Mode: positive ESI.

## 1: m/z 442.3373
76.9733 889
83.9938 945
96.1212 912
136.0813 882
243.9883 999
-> Ion formula probably C21H48NO8+. This scan alone may not settle the call. Retention 2.1 min. Collision energy 23.

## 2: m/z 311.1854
80.9478 95
107.0491 999 C7H7O+
121.0649 60 C8H9O+
134.8506 55
149.0598 200 C9H9O2+
189.7703 63
228.9610 77
245.1308 57
311.1818 425 C17H27O5+ (precursor)
-> Ion formula probably C17H27O5+. Another ion of the same compound would help confirm this. (p = 0.69) The spectrum may be mixed. Retention 2.1 min. Collision energy 23.

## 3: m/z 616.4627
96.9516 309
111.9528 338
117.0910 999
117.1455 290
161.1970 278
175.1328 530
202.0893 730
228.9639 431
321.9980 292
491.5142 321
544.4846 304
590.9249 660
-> Ion formula probably C30H66NO11+. This scan alone may not settle the call. Much of the strong signal is not assigned to this ion. Retention 2.1 min. Collision energy 23.

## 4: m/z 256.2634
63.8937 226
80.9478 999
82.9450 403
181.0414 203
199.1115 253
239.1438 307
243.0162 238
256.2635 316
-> Ion formula probably C16H34NO+. Much of the strong signal is not assigned to this ion. Retention 2.2 min. Collision energy 23.

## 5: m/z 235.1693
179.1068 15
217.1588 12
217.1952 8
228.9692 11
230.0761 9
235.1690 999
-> The ion is C15H23O2+. Retention 2.2 min. Collision energy 23.

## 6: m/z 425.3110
59.0492 999 C3H7O+
70.0117 360
76.9570 442
117.0912 449 C6H13O2+
129.0693 384 C10H9+
202.0893 758
219.1588 355 C11H23O4+
240.8521 369
-> [M+H]+ of C21H44O8, probably PPG (7), CC(O)COC(C)COC(C)COC(C)COC(C)COC(C)COC(C)CO. (p = 0.85). Retention 2.2 min. Collision energy 23.
Ranked candidates for C21H44O8 [M+H]+: PPG (7), CC(O)COC(C)COC(C)COC(C)COC(C)COC(C)COC(C)CO, p=85%; something else, p=15%

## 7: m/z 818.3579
113.0596 999 C6H9O2+
120.1239 28
150.8047 29
159.9341 32
173.0966 80 C12H13O+
188.0820 32
202.0892 53
231.7636 29
287.1117 41 C13H19O7+
291.1239 39
429.9388 32
729.3110 156 C38H49O14+
783.3246 36
-> Ion formula probably C41H56NO16+. (p = 0.57). Retention 2.2 min. Collision energy 23.

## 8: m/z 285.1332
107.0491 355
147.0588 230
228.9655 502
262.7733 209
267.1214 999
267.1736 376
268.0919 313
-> The ion is C14H21O6+. This scan alone may not settle the call. The spectrum may be mixed. Retention 2.2 min. Collision energy 23.

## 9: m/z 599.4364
76.9666 83
83.9558 116
107.1131 99
115.0755 138 C6H11O2+
117.0910 999 C6H13O2+
135.9331 80
175.1325 434 C9H19O3+
202.0895 145
221.1261 88
228.9673 97
233.1751 166 C12H25O4+
303.1038 75
-> [M+H]+ of C30H62O11, probably PPG (10), CC(O)COC(C)COC(C)COC(C)COC(C)COC(C)COC(C)COC(C)COC(C)COC(C)CO. This scan alone may not settle the call. (p = 0.72). Retention 2.2 min. Collision energy 23.
Ranked candidates for C30H62O11 [M+H]+: PPG (10), CC(O)COC(C)COC(C)COC(C)COC(C)COC(C)COC(C)COC(C)COC(C)COC(C)CO, p=72%; something else, p=28%

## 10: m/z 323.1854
72.8829 9
83.0489 16 C5H7O+
94.1177 10
101.0597 22 C5H9O2+
149.0603 10 C9H9O2+
161.0806 17 C7H13O4+
163.1117 60 C11H15O+
234.8870 10
267.1222 48 C14H19O5+
323.1848 999 C18H27O5+ (precursor)
-> Ion formula probably C18H27O5+. (p = 0.81). Retention 2.2 min. Collision energy 23.

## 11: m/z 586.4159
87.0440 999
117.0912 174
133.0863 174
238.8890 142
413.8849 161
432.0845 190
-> Tentative formulas, best first: C28H60NO11+, score 0.62. If right, neutral C28H56O11, [M+NH4]+. Assuming C28H60NO11+: fragments: 133.0863 C6H13O3+, 117.0912 C6H13O2+, 87.0440 C4H7O2+. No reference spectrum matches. Retention 2.2 min. Collision energy 23.

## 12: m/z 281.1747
55.0178 63 C3H3O+
67.0281 23
68.0787 20
83.0492 27 C5H7O+
228.9597 36
281.1739 999 C16H25O4+ (precursor)
-> Ion formula probably C16H25O4+. (p = 0.88). Retention 2.2 min. Collision energy 23.

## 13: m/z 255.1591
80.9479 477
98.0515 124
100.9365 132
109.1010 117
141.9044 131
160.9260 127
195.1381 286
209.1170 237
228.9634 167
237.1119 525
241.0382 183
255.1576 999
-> Ion formula probably C14H23O4+. The call may need more than this one scan. The spectrum may be mixed. Retention 2.2 min. Collision energy 23.

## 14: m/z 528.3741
59.0493 246 C3H7O+
87.0441 999 C4H7O2+
117.0911 305 C6H13O2+
160.9363 250
202.0895 415
203.1287 227 C10H19O4+
228.9569 203
228.9698 352
290.1692 200
380.2013 198
-> C25H54NO10+; most likely C25H50O10 as [M+NH4]+. No structure assigned. This scan alone may not settle the call. (p = 0.84). Retention 2.2 min. Collision energy 23.

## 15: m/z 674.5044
90.8687 95
102.1377 103
115.0753 195 C6H11O2+
117.0910 999 C6H13O2+
157.1221 121 C9H17O2+
164.0808 101
173.2169 109
175.1332 509 C9H19O3+
233.1746 319 C12H25O4+
291.2166 115 C15H31O5+
319.2234 109
520.0635 111
574.0900 94
641.9672 121
-> [M+NH4]+ of C33H68O12; best candidate, uncertain: PPG (11), CC(O)COC(C)COC(C)COC(C)COC(C)COC(C)COC(C)COC(C)COC(C)COC(C)COC(C)CO. Likely class: Organooxygen compounds. (p = 0.68). Retention 2.2 min. Collision energy 23.
Ranked candidates for C33H68O12 [M+NH4]+: PPG (11), CC(O)COC(C)COC(C)COC(C)COC(C)COC(C)COC(C)COC(C)COC(C)COC(C)COC(C)CO, p=68%; something else, p=32%

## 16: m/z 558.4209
59.0491 696 C3H7O+
79.9289 30
96.9803 31
99.0806 64 C6H11O+
101.0964 46 C6H13O+
115.0755 108 C6H11O2+
117.0910 999 C6H13O2+
175.1328 656 C9H19O3+
189.1292 30
214.7995 28
228.9610 60
233.1746 306 C12H25O4+
251.1847 31
291.2171 135 C15H31O5+
300.3190 25
349.2597 36
512.9478 147
541.3958 151 C27H57O10+
558.4243 37 C27H60NO10+ (precursor)
-> [M+NH4]+ of C27H56O10, probably PPG (9), CC(O)COC(C)COC(C)COC(C)COC(C)COC(C)COC(C)COC(C)COC(C)CO. Likely class: Organooxygen compounds. (p = 0.87). Retention 2.2 min. Collision energy 23.
Ranked candidates for C27H56O10 [M+NH4]+: PPG (9), CC(O)COC(C)COC(C)COC(C)COC(C)COC(C)COC(C)COC(C)COC(C)CO, p=87%; something else, p=13%

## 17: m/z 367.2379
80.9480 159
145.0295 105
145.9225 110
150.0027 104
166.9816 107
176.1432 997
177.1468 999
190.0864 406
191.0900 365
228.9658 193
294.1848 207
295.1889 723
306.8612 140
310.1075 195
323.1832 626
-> Ion formula probably C23H31N2O2+. Much of the strong signal is not assigned to this ion. Retention 2.3 min. Collision energy 23.

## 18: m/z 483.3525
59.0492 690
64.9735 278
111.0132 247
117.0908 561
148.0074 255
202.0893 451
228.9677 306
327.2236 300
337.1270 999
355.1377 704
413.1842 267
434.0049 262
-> Ion formula probably C24H51O9+. Much of the strong signal is not assigned to this ion. Retention 2.3 min. Collision energy 23.

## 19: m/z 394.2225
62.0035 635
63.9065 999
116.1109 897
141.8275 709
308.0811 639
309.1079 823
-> Ion formula probably C21H32NO6+. Another ion of the same compound would help confirm this. Much of the strong signal is not assigned to this ion. Retention 2.3 min. Collision energy 23.

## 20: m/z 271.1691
119.0366 35
125.8761 42
158.0636 39
198.0263 35
206.0630 47
211.1122 98 C15H15O+
253.1586 252 C18H21O+
271.1693 999 C18H23O2+ (precursor)
-> [M+H]+ of C18H22O2; best candidate, uncertain: Trenbolone, CC12C=CC3=C4CCC(=O)C=C4CCC3C1CCC2O. (p = 0.52). Retention 2.3 min. Collision energy 23.
Ranked candidates for C18H22O2 [M+H]+: Trenbolone, CC12C=CC3=C4CCC(=O)C=C4CCC3C1CCC2O, p=52%; Dienedione, CC12CCC3=C4CCC(=O)C=C4CCC3C1CCC2=O, p=5%; something else, p=43%

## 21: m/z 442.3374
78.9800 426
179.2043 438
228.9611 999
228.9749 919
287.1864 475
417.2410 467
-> Ion formula probably C21H48NO8+. Another ion of the same compound would help confirm this. Retention 2.3 min. Collision energy 23.

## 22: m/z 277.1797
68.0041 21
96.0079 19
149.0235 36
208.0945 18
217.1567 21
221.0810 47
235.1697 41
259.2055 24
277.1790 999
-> The ion is C17H25O3+. This scan alone may not settle the call. The spectrum may be mixed. Retention 2.3 min. Collision energy 23.

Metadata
Species: Homo sapiens
Acquired on: Thermo Orbitrap Exploris 240
Treatment: mock infection
Strain: HFF-hTERT fibroblasts
Material: cultured fibroblast cells
Time: 48 hours post infection
Run details: infection status: Uninfected; sample source: Primary human fibroblast cells (HFF)
Data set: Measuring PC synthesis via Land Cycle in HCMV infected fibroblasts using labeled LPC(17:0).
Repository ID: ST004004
